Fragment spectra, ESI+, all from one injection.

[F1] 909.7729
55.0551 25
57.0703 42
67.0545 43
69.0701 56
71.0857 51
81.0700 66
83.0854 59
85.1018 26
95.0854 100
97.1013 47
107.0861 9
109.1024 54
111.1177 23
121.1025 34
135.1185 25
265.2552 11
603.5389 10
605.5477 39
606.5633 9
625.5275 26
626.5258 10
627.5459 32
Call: Ion formula probably C57H104NaO6+. tR 7.4 min.

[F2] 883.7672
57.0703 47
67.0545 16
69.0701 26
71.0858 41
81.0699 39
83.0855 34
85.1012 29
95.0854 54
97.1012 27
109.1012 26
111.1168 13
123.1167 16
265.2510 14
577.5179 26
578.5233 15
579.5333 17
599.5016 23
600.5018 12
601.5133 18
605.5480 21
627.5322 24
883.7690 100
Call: Ion formula probably C55H102NaO6+. tR 7.4 min.

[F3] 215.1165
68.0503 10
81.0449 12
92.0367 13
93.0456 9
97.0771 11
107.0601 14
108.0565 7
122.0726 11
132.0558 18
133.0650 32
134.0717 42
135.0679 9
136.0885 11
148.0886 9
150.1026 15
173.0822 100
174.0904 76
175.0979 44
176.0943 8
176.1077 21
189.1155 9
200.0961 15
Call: By mass alone: 107.0601 C6H7N2+, 97.0771 C5H9N2+, 81.0449 C4H5N2+, 68.0503 C4H6N+. tR 7.5 min.

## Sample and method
Source: Mus musculus
MS platform: Q-Exactive
Preparation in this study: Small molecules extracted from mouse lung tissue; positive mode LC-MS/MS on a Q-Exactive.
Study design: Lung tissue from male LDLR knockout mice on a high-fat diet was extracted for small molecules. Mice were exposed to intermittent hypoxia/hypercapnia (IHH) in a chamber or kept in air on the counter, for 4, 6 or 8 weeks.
Setting: On counter
Medium: high-fat diet
Latitude and longitude as deposited: 32.84 N, 117.26 W
Material: lung tissue
Genotype: LDLR knockout
Time: 4 weeks
Treatment: air control
Method: positive mode LC-MS/MS, Q-Exactive
Title: Mouse Lung Tissue Extract
Keywords: Mouse, Lung
